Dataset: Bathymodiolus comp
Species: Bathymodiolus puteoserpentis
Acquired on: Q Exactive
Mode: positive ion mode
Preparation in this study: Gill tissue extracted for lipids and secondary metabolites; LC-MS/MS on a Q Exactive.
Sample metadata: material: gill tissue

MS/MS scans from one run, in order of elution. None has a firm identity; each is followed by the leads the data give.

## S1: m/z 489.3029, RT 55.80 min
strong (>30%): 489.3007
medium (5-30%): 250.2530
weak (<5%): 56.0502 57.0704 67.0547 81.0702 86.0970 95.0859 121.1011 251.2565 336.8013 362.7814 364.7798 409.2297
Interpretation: By mass alone: 95.0859 C7H11+, 86.0970 C5H12N+, 81.0702 C6H9+, 57.0704 C4H9+, 56.0502 C3H6N+. Formula: undetermined. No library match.

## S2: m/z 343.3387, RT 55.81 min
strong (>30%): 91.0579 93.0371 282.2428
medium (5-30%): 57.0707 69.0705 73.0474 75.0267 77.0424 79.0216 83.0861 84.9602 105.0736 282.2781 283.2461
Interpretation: By mass alone: 83.0861 C6H11+, 69.0705 C5H9+. Formula: undetermined. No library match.

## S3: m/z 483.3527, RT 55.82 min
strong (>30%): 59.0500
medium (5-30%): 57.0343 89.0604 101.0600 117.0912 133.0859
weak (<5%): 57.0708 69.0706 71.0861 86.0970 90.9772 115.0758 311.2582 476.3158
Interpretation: Likely PPG (8), CC(O)COC(C)COC(C)COC(C)COC(C)COC(C)COC(C)COC(C)CO or a close isomer (C24H50O9, [M+H]+). Likely class: Organooxygen compounds.
Structure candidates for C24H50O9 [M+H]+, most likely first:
0.21 PPG (8), CC(O)COC(C)COC(C)COC(C)COC(C)COC(C)COC(C)COC(C)CO
0.13 CC(O)COC(C)COC(C)COC(C)COCC(C)OCC(C)OCC(C)OCC(C)O
0.66 not listed

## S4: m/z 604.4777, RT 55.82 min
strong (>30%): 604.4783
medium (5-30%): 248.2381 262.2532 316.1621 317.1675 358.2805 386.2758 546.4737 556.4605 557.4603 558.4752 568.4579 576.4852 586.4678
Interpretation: Precursor loses H2O to 586.4678, CO to 576.4852, 2 H2O to 568.4579, CH2O2 to 558.4752. Formula: undetermined. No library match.

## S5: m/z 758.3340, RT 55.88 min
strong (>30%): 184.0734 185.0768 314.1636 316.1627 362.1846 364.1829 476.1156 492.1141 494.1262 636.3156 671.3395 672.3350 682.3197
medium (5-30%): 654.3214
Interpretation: Precursor loses C3H2O3 to 672.3350. Formula: undetermined. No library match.

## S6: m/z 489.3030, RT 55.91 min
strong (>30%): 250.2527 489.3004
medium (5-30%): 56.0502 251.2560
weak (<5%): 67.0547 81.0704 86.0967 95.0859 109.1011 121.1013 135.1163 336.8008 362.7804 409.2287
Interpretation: By mass alone: 121.1013 C9H13+, 95.0859 C7H11+, 81.0704 C6H9+, 67.0547 C5H7+, 56.0502 C3H6N+. Formula: undetermined. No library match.

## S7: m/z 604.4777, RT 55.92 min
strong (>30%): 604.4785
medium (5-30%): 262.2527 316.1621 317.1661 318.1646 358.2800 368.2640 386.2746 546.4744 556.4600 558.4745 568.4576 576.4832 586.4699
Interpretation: Precursor loses H2O to 586.4699, 2 H2O to 568.4576, CH2O2 to 558.4745. Formula: undetermined. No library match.

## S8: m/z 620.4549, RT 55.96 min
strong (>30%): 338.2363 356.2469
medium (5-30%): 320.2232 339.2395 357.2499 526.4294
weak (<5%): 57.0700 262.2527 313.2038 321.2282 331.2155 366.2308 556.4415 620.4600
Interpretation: Ion formula probably C33H65NO7P+. The selected precursor is its M+2 isotope peak.

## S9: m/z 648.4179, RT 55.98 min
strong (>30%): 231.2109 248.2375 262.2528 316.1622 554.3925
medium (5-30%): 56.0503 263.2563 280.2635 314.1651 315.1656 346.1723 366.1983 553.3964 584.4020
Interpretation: Formula: undetermined. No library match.

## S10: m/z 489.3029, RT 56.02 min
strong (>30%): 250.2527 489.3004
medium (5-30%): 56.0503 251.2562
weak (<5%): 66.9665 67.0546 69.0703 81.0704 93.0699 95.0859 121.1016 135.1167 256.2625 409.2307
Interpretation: By mass alone: 135.1167 C10H15+, 121.1016 C9H13+, 95.0859 C7H11+, 81.0704 C6H9+. Formula: undetermined. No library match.

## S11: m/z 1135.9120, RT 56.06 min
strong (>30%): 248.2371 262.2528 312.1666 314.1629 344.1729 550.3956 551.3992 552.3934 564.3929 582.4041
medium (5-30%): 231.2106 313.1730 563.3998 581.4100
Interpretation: Formula: undetermined. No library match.

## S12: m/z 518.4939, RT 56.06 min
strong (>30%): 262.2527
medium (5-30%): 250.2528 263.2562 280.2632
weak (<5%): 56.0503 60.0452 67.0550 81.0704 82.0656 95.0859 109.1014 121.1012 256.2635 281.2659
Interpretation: Composition C34H64NO2+; not identified further.

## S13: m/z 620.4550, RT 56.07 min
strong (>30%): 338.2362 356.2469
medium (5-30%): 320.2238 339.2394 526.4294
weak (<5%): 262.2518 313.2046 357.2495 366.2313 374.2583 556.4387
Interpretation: Ion formula probably C33H65NO7P+. The selected precursor is its M+2 isotope peak.

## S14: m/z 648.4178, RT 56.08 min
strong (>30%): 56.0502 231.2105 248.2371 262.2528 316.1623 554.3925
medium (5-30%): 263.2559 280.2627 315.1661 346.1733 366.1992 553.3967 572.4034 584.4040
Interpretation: Precursor loses CH2O2 + H2O to 584.4040. Formula: undetermined. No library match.

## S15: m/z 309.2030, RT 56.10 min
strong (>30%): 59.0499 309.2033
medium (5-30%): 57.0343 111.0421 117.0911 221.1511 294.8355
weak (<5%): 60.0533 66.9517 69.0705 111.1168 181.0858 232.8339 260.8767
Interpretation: [M+Na]+ of C16H30O4; a weak lead is 2,2,4-Trimethyl-1,3-pentadienol diisobutyrate, CC(C)C(=O)OCC(C)(C)C(OC(=O)C(C)C)C(C)C or something close to it.
Structure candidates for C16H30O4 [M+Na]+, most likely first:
0.30 2,2,4-Trimethyl-1,3-pentadienol diisobutyrate, CC(C)C(=O)OCC(C)(C)C(OC(=O)C(C)C)C(C)C
0.70 not listed

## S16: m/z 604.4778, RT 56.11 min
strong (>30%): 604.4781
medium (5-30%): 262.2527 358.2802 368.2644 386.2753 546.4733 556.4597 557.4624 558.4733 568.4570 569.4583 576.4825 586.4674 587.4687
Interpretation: Precursor loses CH2O2 to 558.4733. Formula: undetermined. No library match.

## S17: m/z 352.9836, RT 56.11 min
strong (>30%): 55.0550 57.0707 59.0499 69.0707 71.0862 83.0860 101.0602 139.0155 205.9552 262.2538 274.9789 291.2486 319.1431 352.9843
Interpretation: By mass alone: 101.0602 C5H9O2+, 83.0860 C6H11+, 71.0862 C5H11+. Formula: undetermined. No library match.

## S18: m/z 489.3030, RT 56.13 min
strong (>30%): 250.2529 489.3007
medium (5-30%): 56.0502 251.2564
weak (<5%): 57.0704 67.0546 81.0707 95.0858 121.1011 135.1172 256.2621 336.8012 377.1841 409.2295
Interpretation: By mass alone: 135.1172 C10H15+, 121.1011 C9H13+, 95.0858 C7H11+, 81.0707 C6H9+, 67.0546 C5H7+. Formula: undetermined. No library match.

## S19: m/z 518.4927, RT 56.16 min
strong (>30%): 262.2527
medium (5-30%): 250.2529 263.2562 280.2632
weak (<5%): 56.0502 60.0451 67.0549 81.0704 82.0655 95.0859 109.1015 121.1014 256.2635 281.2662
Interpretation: Composition C34H64NO2+; not identified further.

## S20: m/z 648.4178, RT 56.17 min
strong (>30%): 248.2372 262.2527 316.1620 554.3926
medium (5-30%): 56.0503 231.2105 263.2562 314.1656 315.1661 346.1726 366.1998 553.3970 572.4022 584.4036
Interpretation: Precursor loses CH2O2 + H2O to 584.4036. Formula: undetermined. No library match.

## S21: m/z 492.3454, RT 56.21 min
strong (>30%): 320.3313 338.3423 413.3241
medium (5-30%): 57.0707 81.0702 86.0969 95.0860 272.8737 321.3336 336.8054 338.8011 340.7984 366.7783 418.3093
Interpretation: Likely the lipid LPE O-20:2 (C25H50NO6P, [M+H]+).

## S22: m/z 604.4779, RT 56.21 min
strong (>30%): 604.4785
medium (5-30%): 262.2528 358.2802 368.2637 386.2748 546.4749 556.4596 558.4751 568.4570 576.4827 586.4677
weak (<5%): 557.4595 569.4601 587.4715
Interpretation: Precursor loses CH2O2 to 558.4751. Formula: undetermined. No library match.

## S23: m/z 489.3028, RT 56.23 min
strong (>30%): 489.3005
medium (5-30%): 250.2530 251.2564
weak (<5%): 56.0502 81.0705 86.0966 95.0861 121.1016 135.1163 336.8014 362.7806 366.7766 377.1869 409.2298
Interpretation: By mass alone: 121.1016 C9H13+, 95.0861 C7H11+, 86.0966 C5H12N+, 81.0705 C6H9+. Formula: undetermined. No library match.

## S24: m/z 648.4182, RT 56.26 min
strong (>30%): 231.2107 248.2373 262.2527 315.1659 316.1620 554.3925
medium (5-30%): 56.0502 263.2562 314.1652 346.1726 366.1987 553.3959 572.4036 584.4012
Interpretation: Formula: undetermined. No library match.

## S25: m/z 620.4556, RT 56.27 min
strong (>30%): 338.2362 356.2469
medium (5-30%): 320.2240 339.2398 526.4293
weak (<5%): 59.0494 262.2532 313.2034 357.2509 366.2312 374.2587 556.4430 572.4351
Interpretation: Ion formula probably C33H65NO7P+. The selected precursor is its M+2 isotope peak.

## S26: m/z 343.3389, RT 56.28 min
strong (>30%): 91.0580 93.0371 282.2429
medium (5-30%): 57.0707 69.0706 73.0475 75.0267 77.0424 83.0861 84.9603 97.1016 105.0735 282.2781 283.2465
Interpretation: By mass alone: 97.1016 C7H13+, 83.0861 C6H11+, 69.0706 C5H9+. Formula: undetermined. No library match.

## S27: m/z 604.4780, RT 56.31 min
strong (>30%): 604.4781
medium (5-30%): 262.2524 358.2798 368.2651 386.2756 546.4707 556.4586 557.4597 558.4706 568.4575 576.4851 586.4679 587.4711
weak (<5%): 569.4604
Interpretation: Precursor loses CO to 576.4851, 2 H2O to 568.4575. Formula: undetermined. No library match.

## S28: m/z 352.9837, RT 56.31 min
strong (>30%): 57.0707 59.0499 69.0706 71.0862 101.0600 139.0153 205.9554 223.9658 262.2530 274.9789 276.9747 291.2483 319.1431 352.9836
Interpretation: By mass alone: 101.0600 C5H9O2+, 71.0862 C5H11+, 69.0706 C5H9+. Formula: undetermined. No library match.

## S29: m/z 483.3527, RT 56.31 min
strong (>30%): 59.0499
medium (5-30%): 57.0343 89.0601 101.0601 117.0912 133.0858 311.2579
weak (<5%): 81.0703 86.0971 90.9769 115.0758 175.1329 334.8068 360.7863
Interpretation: Likely PPG (8), CC(O)COC(C)COC(C)COC(C)COC(C)COC(C)COC(C)COC(C)CO or a close isomer (C24H50O9, [M+H]+). Likely class: Organooxygen compounds.
Structure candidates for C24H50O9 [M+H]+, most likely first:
0.21 PPG (8), CC(O)COC(C)COC(C)COC(C)COC(C)COC(C)COC(C)COC(C)CO
0.13 CC(O)COC(C)COC(C)COC(C)COCC(C)OCC(C)OCC(C)OCC(C)O
0.66 not listed
